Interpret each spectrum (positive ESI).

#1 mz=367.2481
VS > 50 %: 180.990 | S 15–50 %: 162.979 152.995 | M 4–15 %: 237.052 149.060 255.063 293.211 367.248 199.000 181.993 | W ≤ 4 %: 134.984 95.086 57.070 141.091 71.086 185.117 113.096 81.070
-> Best ion formula, uncertain: C21H35O5+. A better scan would help confirm this. Some main peaks are unassigned, so the spectrum may be mixed. It comes off at 3.7 min.

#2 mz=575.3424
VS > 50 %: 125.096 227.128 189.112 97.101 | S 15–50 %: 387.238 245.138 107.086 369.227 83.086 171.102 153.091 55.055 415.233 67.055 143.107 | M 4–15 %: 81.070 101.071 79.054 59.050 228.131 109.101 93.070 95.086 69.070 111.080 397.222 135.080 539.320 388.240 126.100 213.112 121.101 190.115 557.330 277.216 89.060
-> Best ion formula, uncertain: C29H51O11+. It comes off at 3.6 min.
Peaks:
  55.055 C4H7+
  59.050 C3H7O+
  67.055 C5H7+
  69.070 C5H9+
  79.054 C6H7+
  81.070 C6H9+
  83.086 C6H11+
  89.060 C4H9O2+
  93.070 C7H9+
  95.086 C7H11+
  97.101 C7H13+
  107.086 C8H11+
  109.101 C8H13+
  111.080 C7H11O+
  121.101 C9H13+
  125.096 C8H13O+
  135.080 C9H11O+
  143.107 C8H15O2+
  153.091 C9H13O2+
  171.102 C9H15O3+
  189.112 C9H17O4+
  213.112 C11H17O4+
  227.128 C12H19O4+
  245.138 C12H21O5+
  277.216 C18H29O2+
  369.227 C20H33O6+
  387.238 C20H35O7+ (loss of C9H16O4)
  397.222 C21H33O7+ (loss of C8H18O4)
  415.233 C21H35O8+ (loss of C8H16O3)
  539.320 C29H47O9+ (loss of 2 H2O)
  557.330 C29H49O10+ (loss of H2O)

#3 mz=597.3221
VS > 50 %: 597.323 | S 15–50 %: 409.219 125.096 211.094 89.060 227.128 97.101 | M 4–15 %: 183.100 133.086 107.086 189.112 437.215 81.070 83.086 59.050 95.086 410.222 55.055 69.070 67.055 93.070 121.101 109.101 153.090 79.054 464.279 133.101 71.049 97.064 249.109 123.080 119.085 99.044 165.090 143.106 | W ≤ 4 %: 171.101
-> Best ion formula, uncertain: C29H50NaO11+. It comes off at 3.6 min.
Peaks:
  55.055 C4H7+
  59.050 C3H7O+
  67.055 C5H7+
  69.070 C5H9+
  71.049 C4H7O+
  79.054 C6H7+
  81.070 C6H9+
  83.086 C6H11+
  89.060 C4H9O2+
  93.070 C7H9+
  95.086 C7H11+
  97.064 C6H9O+
  97.101 C7H13+
  99.044 C5H7O2+
  107.086 C8H11+
  109.101 C8H13+
  119.085 C9H11+
  121.101 C9H13+
  123.080 C8H11O+
  125.096 C8H13O+
  133.086 C6H13O3+
  133.101 C10H13+
  143.106 C8H15O2+
  153.090 C9H13O2+
  165.090 C10H13O2+
  171.101 C9H15O3+
  183.100 C8H16NaO3+
  189.112 C9H17O4+
  211.094 C9H16NaO4+
  227.128 C12H19O4+
  249.109 C12H18NaO4+
  409.219 C20H34NaO7+ (loss of C9H16O4)
  437.215 C21H34NaO8+ (loss of C8H16O3)
  464.279 C26H40O7+•
  597.323 C29H50NaO11+ precursor

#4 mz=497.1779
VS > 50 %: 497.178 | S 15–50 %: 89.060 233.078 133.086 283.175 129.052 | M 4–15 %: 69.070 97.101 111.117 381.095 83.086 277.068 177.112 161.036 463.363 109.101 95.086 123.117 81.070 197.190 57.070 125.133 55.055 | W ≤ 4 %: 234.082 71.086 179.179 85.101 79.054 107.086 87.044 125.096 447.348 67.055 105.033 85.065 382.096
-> C25H30NaO9+; most likely C25H30O9 as [M+Na]+. No structure assigned. A better scan would help confirm this. It comes off at 3.6 min.
Peaks:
  55.055 C4H7+
  57.070 C4H9+
  67.055 C5H7+
  69.070 C5H9+
  71.086 C5H11+
  79.054 C6H7+
  81.070 C6H9+
  83.086 C6H11+
  85.065 C5H9O+
  85.101 C6H13+
  87.044 C4H7O2+
  89.060 C4H9O2+
  95.086 C7H11+
  97.101 C7H13+
  105.033 C7H5O+
  107.086 C8H11+
  109.101 C8H13+
  111.117 C8H15+
  123.117 C9H15+
  125.096 C8H13O+
  125.133 C9H17+
  129.052 C4H10NaO3+
  133.086 C6H13O3+
  177.112 C8H17O4+
  179.179 C13H23+
  197.190 C13H25O+
  233.078 C11H14NaO4+
  277.068 C12H14NaO6+
  381.095 C19H18NaO7+ (loss of C6H12O2)
  497.178 C25H30NaO9+ precursor

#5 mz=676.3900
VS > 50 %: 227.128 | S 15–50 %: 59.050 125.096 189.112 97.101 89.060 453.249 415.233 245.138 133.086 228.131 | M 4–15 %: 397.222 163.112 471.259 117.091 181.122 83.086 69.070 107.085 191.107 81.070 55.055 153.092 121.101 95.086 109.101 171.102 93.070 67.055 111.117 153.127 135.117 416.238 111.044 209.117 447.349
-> Fragments with one fitting formula: 135.117 C10H15+, 121.101 C9H13+, 111.117 C8H15+, 109.101 C8H13+, 107.085 C8H11+, 97.101 C7H13+, 95.086 C7H11+, 93.070 C7H9+, 89.060 C4H9O2+, 83.086 C6H11+, 81.070 C6H9+, 69.070 C5H9+, 67.055 C5H7+, 59.050 C3H7O+, 55.055 C4H7+. Often a marker: 89.060 (polyethylene glycol unit); isomers are possible. Formula candidates: C33H58NO13+ (score 0.20, explains 96%). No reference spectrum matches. It comes off at 3.7 min.

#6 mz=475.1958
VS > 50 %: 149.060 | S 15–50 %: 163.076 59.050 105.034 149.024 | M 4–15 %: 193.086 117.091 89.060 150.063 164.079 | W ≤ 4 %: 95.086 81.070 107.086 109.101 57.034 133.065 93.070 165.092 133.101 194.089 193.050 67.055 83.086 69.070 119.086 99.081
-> [M+H]+ of C25H30O9; a weak lead is O=C(OCCOCCOCCOCCOCCOC(=O)c1ccccc1)C(=O)c1ccccc1 or something close to it. It comes off at 3.6 min.
Chance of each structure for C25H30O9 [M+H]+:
  O=C(OCCOCCOCCOCCOCCOC(=O)c1ccccc1)C(=O)c1ccccc1: 16%
  none of these: 84%
Peaks:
  59.050 C3H7O+
  89.060 C4H9O2+
  105.034 C7H5O+
  117.091 C6H13O2+
  149.024 C8H5O3+
  149.060 C9H9O2+
  163.076 C10H11O2+
  193.086 C11H13O3+

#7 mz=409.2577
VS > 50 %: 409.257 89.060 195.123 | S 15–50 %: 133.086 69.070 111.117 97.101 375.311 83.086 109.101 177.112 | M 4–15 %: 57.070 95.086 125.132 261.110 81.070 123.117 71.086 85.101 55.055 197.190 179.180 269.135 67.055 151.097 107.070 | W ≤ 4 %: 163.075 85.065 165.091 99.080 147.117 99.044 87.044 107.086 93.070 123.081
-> Fragments with one fitting formula: 125.132 C9H17+, 123.117 C9H15+, 111.117 C8H15+, 109.101 C8H13+, 107.070 C4H11O3+, 97.101 C7H13+, 95.086 C7H11+, 89.060 C4H9O2+, 85.101 C6H13+, 83.086 C6H11+, 81.070 C6H9+, 71.086 C5H11+, 69.070 C5H9+, 67.055 C5H7+, 57.070 C4H9+, 55.055 C4H7+. Often a marker: 89.060 (polyethylene glycol unit); isomers are possible. Formula candidates: C23H37O6+ (score 0.49, explains 91%). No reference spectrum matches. It comes off at 3.6 min.

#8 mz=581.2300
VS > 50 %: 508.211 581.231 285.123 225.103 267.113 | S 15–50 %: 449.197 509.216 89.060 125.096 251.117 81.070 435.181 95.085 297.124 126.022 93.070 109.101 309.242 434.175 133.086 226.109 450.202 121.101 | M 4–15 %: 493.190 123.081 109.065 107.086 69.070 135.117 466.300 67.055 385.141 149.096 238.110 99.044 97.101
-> Fragments with one fitting formula: 135.117 C10H15+, 121.101 C9H13+, 109.101 C8H13+, 107.086 C8H11+, 97.101 C7H13+, 95.085 C7H11+, 93.070 C7H9+, 89.060 C4H9O2+, 81.070 C6H9+, 69.070 C5H9+, 67.055 C5H7+. Often a marker: 89.060 (polyethylene glycol unit); isomers are possible. Formula candidates: C22H37N4O14+ (score 0.10, explains 95%). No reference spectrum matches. It comes off at 3.7 min.

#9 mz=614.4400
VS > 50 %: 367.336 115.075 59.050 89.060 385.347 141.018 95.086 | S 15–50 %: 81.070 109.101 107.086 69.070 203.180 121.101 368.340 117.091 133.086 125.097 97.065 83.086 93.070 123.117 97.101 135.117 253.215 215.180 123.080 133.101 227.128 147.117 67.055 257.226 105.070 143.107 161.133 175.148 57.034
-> Fragments with one fitting formula: 161.133 C12H17+, 147.117 C11H15+, 135.117 C10H15+, 133.101 C10H13+, 123.117 C9H15+, 121.101 C9H13+, 109.101 C8H13+, 107.086 C8H11+, 105.070 C8H9+, 97.101 C7H13+, 95.086 C7H11+, 93.070 C7H9+, 89.060 C4H9O2+, 83.086 C6H11+, 81.070 C6H9+, 69.070 C5H9+, 67.055 C5H7+, 59.050 C3H7O+, 57.034 C3H5O+. Often a marker: 89.060 (polyethylene glycol unit); isomers are possible. Formula: undetermined. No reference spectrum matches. It comes off at 3.7 min.

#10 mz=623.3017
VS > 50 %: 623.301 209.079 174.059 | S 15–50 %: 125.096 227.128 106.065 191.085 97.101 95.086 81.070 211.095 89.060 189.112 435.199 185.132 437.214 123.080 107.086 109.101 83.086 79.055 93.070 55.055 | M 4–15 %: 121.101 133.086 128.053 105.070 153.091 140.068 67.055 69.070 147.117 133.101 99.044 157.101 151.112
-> Best ion formula, uncertain: C30H48NaO12+. Another ion of the same compound would help confirm this. It comes off at 3.6 min.
Peaks:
  55.055 C4H7+
  67.055 C5H7+
  69.070 C5H9+
  79.055 C6H7+
  81.070 C6H9+
  83.086 C6H11+
  89.060 C4H9O2+
  93.070 C7H9+
  95.086 C7H11+
  97.101 C7H13+
  99.044 C5H7O2+
  105.070 C8H9+
  107.086 C8H11+
  109.101 C8H13+
  121.101 C9H13+
  123.080 C8H11O+
  125.096 C8H13O+
  133.086 C6H13O3+
  133.101 C10H13+
  147.117 C11H15+
  151.112 C10H15O+
  153.091 C9H13O2+
  157.101 C12H13+
  185.132 C14H17+
  189.112 C9H17O4+
  191.085 C15H11+
  209.079 C9H14NaO4+
  211.095 C9H16NaO4+
  227.128 C12H19O4+
  437.214 C21H34NaO8+ (loss of C9H14O4)
  623.301 C30H48NaO12+ precursor

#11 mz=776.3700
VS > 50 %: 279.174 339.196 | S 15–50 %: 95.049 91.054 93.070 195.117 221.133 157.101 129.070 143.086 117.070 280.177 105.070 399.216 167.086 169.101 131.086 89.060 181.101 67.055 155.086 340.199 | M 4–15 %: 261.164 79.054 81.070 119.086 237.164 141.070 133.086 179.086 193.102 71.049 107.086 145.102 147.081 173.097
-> C36H58NO17+; most likely C36H54O17 as [M+NH4]+. No structure assigned. It comes off at 3.6 min.
Peaks:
  67.055 C5H7+
  71.049 C4H7O+
  79.054 C6H7+
  81.070 C6H9+
  89.060 C4H9O2+
  91.054 C7H7+
  93.070 C7H9+
  95.049 C6H7O+
  105.070 C8H9+
  107.086 C8H11+
  117.070 C9H9+
  119.086 C9H11+
  129.070 C10H9+
  131.086 C10H11+
  133.086 C6H13O3+
  141.070 C11H9+
  143.086 C11H11+
  145.102 C11H13+
  147.081 C10H11O+
  155.086 C12H11+
  157.101 C12H13+
  167.086 C13H11+
  169.101 C13H13+
  173.097 C12H13O+
  179.086 C14H11+
  181.101 C14H13+
  193.102 C15H13+
  195.117 C15H15+
  221.133 C17H17+
  237.164 C18H21+
  261.164 C20H21+
  279.174 C20H23O+
  339.196 C22H27O3+
  399.216 C24H31O5+

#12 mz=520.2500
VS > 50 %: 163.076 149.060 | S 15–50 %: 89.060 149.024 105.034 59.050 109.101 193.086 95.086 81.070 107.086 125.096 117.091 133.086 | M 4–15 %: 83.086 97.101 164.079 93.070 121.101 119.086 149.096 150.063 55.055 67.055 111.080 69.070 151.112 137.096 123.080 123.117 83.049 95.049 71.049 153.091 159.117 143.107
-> Best ion formula, uncertain: C27H38NO9+. It comes off at 3.6 min.
Peaks:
  55.055 C4H7+
  59.050 C3H7O+
  67.055 C5H7+
  69.070 C5H9+
  71.049 C4H7O+
  81.070 C6H9+
  83.049 C5H7O+
  83.086 C6H11+
  89.060 C4H9O2+
  93.070 C7H9+
  95.049 C6H7O+
  95.086 C7H11+
  97.101 C7H13+
  105.034 C7H5O+
  107.086 C8H11+
  109.101 C8H13+
  111.080 C7H11O+
  117.091 C6H13O2+
  119.086 C9H11+
  121.101 C9H13+
  123.080 C8H11O+
  123.117 C9H15+
  125.096 C8H13O+
  133.086 C6H13O3+
  137.096 C9H13O+
  143.107 C8H15O2+
  149.024 C8H5O3+
  149.060 C9H9O2+
  149.096 C10H13O+
  151.112 C10H15O+
  153.091 C9H13O2+
  159.117 C12H15+
  163.076 C10H11O2+
  193.086 C11H13O3+

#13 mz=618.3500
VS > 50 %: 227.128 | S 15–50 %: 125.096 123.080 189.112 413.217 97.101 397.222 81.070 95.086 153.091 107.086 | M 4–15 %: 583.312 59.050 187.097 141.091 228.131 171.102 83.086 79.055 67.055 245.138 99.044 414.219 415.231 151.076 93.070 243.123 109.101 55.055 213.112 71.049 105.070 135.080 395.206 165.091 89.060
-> Losses from the precursor: H2O + NH3 to 583.312. Fragments with one fitting formula: 109.101 C8H13+, 107.086 C8H11+, 105.070 C8H9+, 97.101 C7H13+, 95.086 C7H11+, 93.070 C7H9+, 89.060 C4H9O2+, 83.086 C6H11+, 81.070 C6H9+, 79.055 C6H7+, 67.055 C5H7+, 59.050 C3H7O+, 55.055 C4H7+. Formula candidates: C30H52NO12+ (score 0.17, explains 96%). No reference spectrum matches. It comes off at 3.6 min.

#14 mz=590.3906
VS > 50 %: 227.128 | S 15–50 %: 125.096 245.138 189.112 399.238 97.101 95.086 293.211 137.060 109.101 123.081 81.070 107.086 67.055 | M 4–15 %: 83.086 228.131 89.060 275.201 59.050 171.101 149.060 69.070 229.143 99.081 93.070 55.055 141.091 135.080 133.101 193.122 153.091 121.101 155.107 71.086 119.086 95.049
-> Best ion formula, uncertain: C30H56NO10+. Another ion of the same compound would help confirm this. It comes off at 3.6 min.
Peaks:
  55.055 C4H7+
  59.050 C3H7O+
  67.055 C5H7+
  69.070 C5H9+
  71.086 C5H11+
  81.070 C6H9+
  83.086 C6H11+
  89.060 C4H9O2+
  93.070 C7H9+
  95.049 C6H7O+
  95.086 C7H11+
  97.101 C7H13+
  99.081 C6H11O+
  107.086 C8H11+
  109.101 C8H13+
  119.086 C9H11+
  121.101 C9H13+
  123.081 C8H11O+
  125.096 C8H13O+
  133.101 C10H13+
  135.080 C9H11O+
  137.060 C8H9O2+
  141.091 C8H13O2+
  149.060 C9H9O2+
  153.091 C9H13O2+
  155.107 C9H15O2+
  171.101 C9H15O3+
  189.112 C9H17O4+
  193.122 C12H17O2+
  227.128 C12H19O4+
  229.143 C12H21O4+
  245.138 C12H21O5+
  275.201 C18H27O2+
  293.211 C18H29O3+
  399.238 C21H35O7+ (loss of C9H21NO3)

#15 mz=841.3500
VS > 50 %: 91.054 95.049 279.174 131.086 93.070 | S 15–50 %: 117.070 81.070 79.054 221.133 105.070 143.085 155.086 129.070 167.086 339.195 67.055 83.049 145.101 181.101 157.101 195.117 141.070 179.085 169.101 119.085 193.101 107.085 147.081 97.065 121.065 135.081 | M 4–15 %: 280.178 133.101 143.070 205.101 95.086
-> Fragments with one fitting formula: 169.101 C13H13+, 157.101 C12H13+, 155.086 C12H11+, 145.101 C11H13+, 143.085 C11H11+, 141.070 C11H9+, 133.101 C10H13+, 131.086 C10H11+, 129.070 C10H9+, 119.085 C9H11+, 117.070 C9H9+, 107.085 C8H11+, 105.070 C8H9+, 95.086 C7H11+, 93.070 C7H9+, 91.054 C7H7+, 81.070 C6H9+, 79.054 C6H7+, 67.055 C5H7+. Often a marker: 91.054 (benzyl or tropylium); isomers are possible. Formula: undetermined. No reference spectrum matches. It comes off at 3.6 min.

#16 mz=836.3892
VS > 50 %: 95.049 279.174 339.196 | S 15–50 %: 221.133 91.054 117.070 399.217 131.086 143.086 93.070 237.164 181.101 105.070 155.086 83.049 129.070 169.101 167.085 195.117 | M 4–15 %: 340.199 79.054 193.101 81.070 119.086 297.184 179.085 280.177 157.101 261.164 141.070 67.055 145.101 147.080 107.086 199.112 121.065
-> Fragments with one fitting formula: 169.101 C13H13+, 157.101 C12H13+, 155.086 C12H11+, 145.101 C11H13+, 143.086 C11H11+, 141.070 C11H9+, 131.086 C10H11+, 129.070 C10H9+, 119.086 C9H11+, 117.070 C9H9+, 107.086 C8H11+, 105.070 C8H9+, 93.070 C7H9+, 91.054 C7H7+, 81.070 C6H9+, 79.054 C6H7+, 67.055 C5H7+. Often a marker: 91.054 (benzyl or tropylium); isomers are possible. Formula: undetermined. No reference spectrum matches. It comes off at 3.6 min.

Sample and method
Organism: Homo sapiens
Mass spectrometer: Q Exactive
Run details: extract: ethanol-water (9:1); method: C18 reverse phase, positive ESI, Q Exactive; material: feces; time: day 4
Accession: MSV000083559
